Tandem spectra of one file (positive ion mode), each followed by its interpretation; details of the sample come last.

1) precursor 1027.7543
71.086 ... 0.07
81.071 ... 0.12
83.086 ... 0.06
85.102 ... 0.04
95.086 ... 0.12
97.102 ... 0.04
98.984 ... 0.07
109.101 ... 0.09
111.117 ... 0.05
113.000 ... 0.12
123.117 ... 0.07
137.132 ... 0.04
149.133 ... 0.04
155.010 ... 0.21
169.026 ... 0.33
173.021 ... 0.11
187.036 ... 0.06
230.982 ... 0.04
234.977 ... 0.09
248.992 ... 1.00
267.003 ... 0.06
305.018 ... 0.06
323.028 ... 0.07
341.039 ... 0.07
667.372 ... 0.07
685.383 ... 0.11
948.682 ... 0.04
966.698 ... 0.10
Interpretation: By mass alone: 123.117 C9H15+, 109.101 C8H13+, 95.086 C7H11+, 83.086 C6H11+, 81.071 C6H9+, 71.086 C5H11+. Retention 1391 s.

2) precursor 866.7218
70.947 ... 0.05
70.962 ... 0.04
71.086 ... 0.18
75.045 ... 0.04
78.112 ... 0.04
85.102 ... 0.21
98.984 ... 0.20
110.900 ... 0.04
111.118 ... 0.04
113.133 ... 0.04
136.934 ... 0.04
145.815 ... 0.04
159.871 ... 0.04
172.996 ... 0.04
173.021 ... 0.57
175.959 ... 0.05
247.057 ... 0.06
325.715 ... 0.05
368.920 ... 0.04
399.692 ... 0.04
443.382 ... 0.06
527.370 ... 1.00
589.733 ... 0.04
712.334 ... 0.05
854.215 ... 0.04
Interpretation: By mass alone: 85.102 C6H13+, 71.086 C5H11+. Retention 1423 s.

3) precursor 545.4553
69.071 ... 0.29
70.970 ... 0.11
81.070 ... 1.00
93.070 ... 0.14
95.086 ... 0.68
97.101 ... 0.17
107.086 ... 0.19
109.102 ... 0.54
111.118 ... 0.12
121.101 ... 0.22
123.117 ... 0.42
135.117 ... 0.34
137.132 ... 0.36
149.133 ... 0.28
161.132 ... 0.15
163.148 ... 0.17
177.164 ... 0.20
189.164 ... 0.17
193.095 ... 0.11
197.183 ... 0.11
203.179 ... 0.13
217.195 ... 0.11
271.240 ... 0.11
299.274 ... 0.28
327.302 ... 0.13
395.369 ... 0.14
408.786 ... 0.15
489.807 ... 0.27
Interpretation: Formula candidates: C35H61O4+, score 0.15. By mass alone: 121.101 C9H13+, 111.118 C8H15+, 109.102 C8H13+, 107.086 C8H11+, 97.101 C7H13+, 95.086 C7H11+, 93.070 C7H9+, 81.070 C6H9+, 69.071 C5H9+. Retention 1365 s.

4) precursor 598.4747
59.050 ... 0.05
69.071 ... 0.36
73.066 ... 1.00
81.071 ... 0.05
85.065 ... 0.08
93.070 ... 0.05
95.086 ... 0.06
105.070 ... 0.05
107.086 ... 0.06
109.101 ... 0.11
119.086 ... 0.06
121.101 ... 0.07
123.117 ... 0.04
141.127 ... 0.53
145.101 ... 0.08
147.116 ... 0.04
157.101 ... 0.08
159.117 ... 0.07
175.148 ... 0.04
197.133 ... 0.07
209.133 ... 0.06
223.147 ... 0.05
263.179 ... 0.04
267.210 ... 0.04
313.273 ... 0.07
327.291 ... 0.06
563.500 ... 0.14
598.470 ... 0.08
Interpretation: By mass alone: 157.101 C12H13+, 145.101 C11H13+, 121.101 C9H13+, 119.086 C9H11+, 109.101 C8H13+, 107.086 C8H11+, 105.070 C8H9+, 95.086 C7H11+, 93.070 C7H9+, 85.065 C5H9O+, 73.066 C4H9O+, 69.071 C5H9+. Retention 1364 s.

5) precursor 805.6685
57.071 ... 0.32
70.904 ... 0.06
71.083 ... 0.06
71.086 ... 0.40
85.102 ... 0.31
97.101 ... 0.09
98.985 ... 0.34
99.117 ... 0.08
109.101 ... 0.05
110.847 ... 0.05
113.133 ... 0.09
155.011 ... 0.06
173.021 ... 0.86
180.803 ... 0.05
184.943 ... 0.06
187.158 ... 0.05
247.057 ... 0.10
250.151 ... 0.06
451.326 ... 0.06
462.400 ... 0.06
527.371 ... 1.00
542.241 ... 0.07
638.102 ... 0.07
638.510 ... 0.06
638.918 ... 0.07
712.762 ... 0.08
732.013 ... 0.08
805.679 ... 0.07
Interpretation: By mass alone: 113.133 C8H17+, 109.101 C8H13+, 99.117 C7H15+, 97.101 C7H13+, 85.102 C6H13+, 71.086 C5H11+. Retention 1429 s.

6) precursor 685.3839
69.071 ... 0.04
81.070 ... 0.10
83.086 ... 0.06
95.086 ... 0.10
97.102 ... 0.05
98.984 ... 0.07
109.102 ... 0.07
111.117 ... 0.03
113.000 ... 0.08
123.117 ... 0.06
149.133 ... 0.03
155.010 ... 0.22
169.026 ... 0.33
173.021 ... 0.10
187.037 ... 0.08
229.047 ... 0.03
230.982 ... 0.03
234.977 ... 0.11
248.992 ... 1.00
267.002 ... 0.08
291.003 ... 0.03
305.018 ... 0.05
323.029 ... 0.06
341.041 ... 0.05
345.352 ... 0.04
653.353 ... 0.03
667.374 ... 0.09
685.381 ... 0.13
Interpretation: By mass alone: 123.117 C9H15+, 109.102 C8H13+, 95.086 C7H11+, 83.086 C6H11+, 81.070 C6H9+. Retention 1386 s.

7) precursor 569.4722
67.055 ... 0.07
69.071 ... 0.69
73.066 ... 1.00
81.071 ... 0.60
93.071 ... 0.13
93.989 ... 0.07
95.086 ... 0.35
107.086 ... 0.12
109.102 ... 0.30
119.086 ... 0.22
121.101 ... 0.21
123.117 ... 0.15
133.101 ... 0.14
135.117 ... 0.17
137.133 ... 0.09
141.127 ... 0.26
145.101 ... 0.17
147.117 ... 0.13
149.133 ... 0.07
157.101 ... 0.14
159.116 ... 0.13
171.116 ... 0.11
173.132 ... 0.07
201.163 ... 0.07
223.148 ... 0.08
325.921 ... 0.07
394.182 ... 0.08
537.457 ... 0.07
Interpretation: C41H61O+; most likely C41H60O as [M+H]+. No structure assigned. Class: Prenol lipids. Retention 1412 s.
Peak assignments: 67.055 C5H7+; 69.071 C5H9+; 73.066 C4H9O+; 81.071 C6H9+; 93.071 C7H9+; 95.086 C7H11+; 107.086 C8H11+; 109.102 C8H13+; 119.086 C9H11+; 121.101 C9H13+; 123.117 C9H15+; 133.101 C10H13+; 135.117 C10H15+; 137.133 C10H17+; 141.127 C9H17O+; 145.101 C11H13+; 147.117 C11H15+; 149.133 C11H17+

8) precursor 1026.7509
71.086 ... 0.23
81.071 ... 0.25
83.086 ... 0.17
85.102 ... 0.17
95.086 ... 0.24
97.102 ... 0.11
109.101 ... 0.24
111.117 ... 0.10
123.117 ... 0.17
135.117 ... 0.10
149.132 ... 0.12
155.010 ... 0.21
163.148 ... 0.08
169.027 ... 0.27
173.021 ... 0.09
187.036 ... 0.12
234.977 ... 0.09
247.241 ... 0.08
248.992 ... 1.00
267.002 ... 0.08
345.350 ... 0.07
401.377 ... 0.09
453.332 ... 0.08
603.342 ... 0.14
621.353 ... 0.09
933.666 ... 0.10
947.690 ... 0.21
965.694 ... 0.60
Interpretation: By mass alone: 163.148 C12H19+, 123.117 C9H15+, 111.117 C8H15+, 109.101 C8H13+, 97.102 C7H13+, 95.086 C7H11+, 85.102 C6H13+, 83.086 C6H11+, 81.071 C6H9+, 71.086 C5H11+. Retention 1386 s.

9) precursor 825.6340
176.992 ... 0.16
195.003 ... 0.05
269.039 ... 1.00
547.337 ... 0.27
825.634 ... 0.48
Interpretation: Best ion formula, uncertain: C46H91NaO8P+. Another ion of the same compound would help confirm this. Retention 1368 s.

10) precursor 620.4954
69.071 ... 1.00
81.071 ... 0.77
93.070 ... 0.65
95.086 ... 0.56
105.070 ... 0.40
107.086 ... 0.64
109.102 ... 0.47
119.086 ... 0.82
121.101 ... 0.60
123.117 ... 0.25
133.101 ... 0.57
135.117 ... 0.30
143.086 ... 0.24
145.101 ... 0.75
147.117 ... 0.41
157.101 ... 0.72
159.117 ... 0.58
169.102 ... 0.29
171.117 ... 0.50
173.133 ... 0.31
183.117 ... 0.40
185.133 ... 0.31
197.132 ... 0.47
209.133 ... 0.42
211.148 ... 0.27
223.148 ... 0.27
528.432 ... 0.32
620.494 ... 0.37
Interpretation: By mass alone: 173.133 C13H17+, 169.102 C13H13+, 159.117 C12H15+, 145.101 C11H13+, 143.086 C11H11+, 135.117 C10H15+, 133.101 C10H13+, 123.117 C9H15+, 121.101 C9H13+, 119.086 C9H11+, 109.102 C8H13+, 107.086 C8H11+, 105.070 C8H9+, 95.086 C7H11+, 93.070 C7H9+, 81.071 C6H9+, 69.071 C5H9+. Retention 1407 s.

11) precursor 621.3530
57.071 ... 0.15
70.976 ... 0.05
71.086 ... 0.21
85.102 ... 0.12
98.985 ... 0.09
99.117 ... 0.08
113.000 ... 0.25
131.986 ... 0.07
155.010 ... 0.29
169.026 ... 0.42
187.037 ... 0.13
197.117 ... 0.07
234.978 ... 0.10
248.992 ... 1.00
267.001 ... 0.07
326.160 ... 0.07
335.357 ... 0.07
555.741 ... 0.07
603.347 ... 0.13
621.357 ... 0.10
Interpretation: C27H59O11P2+; most likely C27H58O11P2 as [M+H]+. No structure assigned. Retention 1374 s.
Peak assignments: 57.071 C4H9+; 71.086 C5H11+; 85.102 C6H13+; 98.985 H4O4P+; 99.117 C7H15+; 113.000 CH6O4P+; 155.010 C3H8O5P+; 169.026 C4H10O5P+; 187.037 C4H12O6P+; 234.978 C3H9O8P2+; 603.347 C27H57O10P2+ loss of H2O; 621.357 C27H59O11P2+ precursor

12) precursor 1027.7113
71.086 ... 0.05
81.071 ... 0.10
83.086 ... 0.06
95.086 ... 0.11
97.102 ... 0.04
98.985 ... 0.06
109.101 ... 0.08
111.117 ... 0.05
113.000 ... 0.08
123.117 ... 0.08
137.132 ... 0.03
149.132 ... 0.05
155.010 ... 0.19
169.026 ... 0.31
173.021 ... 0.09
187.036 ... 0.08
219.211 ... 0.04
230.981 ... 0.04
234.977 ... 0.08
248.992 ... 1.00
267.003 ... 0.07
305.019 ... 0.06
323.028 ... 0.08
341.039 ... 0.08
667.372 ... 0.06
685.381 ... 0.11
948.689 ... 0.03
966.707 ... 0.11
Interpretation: By mass alone: 123.117 C9H15+, 109.101 C8H13+, 95.086 C7H11+, 83.086 C6H11+, 81.071 C6H9+. Retention 1395 s.

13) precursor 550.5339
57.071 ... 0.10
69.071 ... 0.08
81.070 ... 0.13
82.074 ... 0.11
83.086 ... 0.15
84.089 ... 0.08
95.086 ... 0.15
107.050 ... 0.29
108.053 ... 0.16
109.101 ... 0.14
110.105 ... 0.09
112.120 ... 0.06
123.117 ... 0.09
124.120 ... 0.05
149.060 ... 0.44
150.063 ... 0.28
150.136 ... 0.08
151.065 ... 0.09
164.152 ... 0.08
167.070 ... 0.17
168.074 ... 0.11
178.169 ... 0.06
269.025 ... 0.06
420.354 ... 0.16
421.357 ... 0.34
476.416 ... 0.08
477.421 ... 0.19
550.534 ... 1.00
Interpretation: By mass alone: 123.117 C9H15+, 109.101 C8H13+, 107.050 C7H7O+, 95.086 C7H11+, 83.086 C6H11+, 81.070 C6H9+, 69.071 C5H9+. Retention 1438 s.

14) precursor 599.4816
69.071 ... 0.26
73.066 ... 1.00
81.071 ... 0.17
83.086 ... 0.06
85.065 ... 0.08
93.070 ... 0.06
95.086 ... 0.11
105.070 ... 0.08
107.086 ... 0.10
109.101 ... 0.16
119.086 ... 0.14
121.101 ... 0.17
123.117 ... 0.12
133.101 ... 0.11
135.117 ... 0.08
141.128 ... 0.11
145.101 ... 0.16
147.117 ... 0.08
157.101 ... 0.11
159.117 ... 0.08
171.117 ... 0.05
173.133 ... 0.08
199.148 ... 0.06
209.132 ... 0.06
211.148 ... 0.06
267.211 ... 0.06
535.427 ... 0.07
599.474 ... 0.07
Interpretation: Best ion formula, uncertain: C42H63O2+. Retention 1421 s.
Peak assignments: 69.071 C5H9+; 73.066 C4H9O+; 81.071 C6H9+; 83.086 C6H11+; 85.065 C5H9O+; 93.070 C7H9+; 95.086 C7H11+; 105.070 C8H9+; 107.086 C8H11+; 109.101 C8H13+; 119.086 C9H11+; 121.101 C9H13+; 123.117 C9H15+; 133.101 C10H13+; 135.117 C10H15+; 141.128 C9H17O+; 145.101 C11H13+; 147.117 C11H15+; 157.101 C12H13+; 159.117 C12H15+; 171.117 C13H15+; 173.133 C13H17+; 211.148 C16H19+
Candidates for C42H62O2 [M+H]+, with the chance of each: 7% 3,4-Dihydrospirilloxanthin, COC(C)(C)CC=CC(C)=CC=CC(C)=CC=CC(C)=CC=CC=C(C)C=CC=C(C)C=CC=C(C)CCCC(C)(C)OC; 5% COC(C)(C)C1CCC(C)(OC)C1C=CC(C)=CC=CC(C)=CC=CC=C(C)C=CC=C(C)C=CC=C(C)CCC=C(C)C; 88% other

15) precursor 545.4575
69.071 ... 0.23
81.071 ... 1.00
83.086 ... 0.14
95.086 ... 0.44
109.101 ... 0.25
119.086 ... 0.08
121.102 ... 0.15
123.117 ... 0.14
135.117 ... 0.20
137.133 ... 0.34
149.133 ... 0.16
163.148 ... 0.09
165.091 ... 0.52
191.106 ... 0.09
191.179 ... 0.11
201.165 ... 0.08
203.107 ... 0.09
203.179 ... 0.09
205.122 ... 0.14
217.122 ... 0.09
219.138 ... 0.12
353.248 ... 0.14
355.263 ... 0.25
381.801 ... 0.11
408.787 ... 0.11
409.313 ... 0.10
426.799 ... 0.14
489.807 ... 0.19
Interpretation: Best ion formula, uncertain: C35H61O4+. Retention 1428 s.
Peak assignments: 69.071 C5H9+; 81.071 C6H9+; 83.086 C6H11+; 95.086 C7H11+; 109.101 C8H13+; 119.086 C9H11+; 121.102 C9H13+; 123.117 C9H15+; 135.117 C10H15+; 137.133 C10H17+; 149.133 C11H17+; 165.091 C10H13O2+; 201.165 C15H21+; 203.107 C13H15O2+; 203.179 C15H23+; 205.122 C13H17O2+; 219.138 C14H19O2+

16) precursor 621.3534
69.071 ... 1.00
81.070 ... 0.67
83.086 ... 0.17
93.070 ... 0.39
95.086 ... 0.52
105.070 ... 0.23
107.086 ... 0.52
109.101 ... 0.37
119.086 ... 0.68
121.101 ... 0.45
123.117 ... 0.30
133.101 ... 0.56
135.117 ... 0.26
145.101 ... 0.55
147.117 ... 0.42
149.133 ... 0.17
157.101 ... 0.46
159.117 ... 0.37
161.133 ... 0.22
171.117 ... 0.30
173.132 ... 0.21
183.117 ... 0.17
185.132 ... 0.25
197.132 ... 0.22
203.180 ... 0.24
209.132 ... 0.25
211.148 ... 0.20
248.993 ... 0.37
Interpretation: C27H59O11P2+; most likely C27H58O11P2 as [M+H]+. No structure assigned. This scan alone may not settle the call. Retention 1406 s.
Peak assignments: 69.071 C5H9+; 81.070 C6H9+; 83.086 C6H11+; 93.070 C7H9+; 95.086 C7H11+; 105.070 C8H9+; 107.086 C8H11+; 109.101 C8H13+; 119.086 C9H11+; 121.101 C9H13+; 123.117 C9H15+; 133.101 C10H13+; 135.117 C10H15+; 145.101 C11H13+; 147.117 C11H15+; 149.133 C11H17+; 157.101 C12H13+; 159.117 C12H15+; 161.133 C12H17+; 171.117 C13H15+; 173.132 C13H17+; 185.132 C14H17+; 203.180 C15H23+; 211.148 C16H19+; 248.993 C4H11O8P2+

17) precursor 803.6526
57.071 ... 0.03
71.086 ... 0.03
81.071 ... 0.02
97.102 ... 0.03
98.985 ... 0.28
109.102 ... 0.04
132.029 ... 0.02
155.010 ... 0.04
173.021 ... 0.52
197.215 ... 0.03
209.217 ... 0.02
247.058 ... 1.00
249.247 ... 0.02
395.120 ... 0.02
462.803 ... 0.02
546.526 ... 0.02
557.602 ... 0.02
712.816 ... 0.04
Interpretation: Best ion formula, uncertain: C46H92O8P+. Retention 1370 s.

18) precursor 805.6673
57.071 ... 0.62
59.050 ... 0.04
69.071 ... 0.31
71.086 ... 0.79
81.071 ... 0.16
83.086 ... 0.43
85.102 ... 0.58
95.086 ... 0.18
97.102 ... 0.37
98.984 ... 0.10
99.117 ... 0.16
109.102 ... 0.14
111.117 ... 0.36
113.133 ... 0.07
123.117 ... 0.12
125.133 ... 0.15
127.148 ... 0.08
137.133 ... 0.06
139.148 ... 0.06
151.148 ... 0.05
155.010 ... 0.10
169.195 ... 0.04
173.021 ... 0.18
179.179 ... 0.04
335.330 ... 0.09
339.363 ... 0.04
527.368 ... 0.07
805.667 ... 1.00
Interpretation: By mass alone: 137.133 C10H17+, 127.148 C9H19+, 125.133 C9H17+, 123.117 C9H15+, 113.133 C8H17+, 111.117 C8H15+, 109.102 C8H13+, 99.117 C7H15+, 97.102 C7H13+, 95.086 C7H11+, 85.102 C6H13+, 83.086 C6H11+, 81.071 C6H9+, 71.086 C5H11+, 69.071 C5H9+. Retention 1394 s.

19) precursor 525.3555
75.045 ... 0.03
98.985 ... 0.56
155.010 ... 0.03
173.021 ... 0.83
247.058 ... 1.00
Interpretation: Composition C26H54O8P+; not identified further. Retention 1368 s.
Peak assignments: 98.985 H4O4P+; 173.021 C3H10O6P+

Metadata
Source: Natronolimnobius baerhuensis
MS platform: Q Exactive
Study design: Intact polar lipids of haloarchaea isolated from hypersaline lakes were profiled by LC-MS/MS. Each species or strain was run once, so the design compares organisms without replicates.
Material: archaeal cells, intact polar lipids
Strain: JCM 12253
Study: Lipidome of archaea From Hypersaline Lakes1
Keywords: hypersaline lakes, lipids, archaea, sulfur-respiring haloarchaea
Accession: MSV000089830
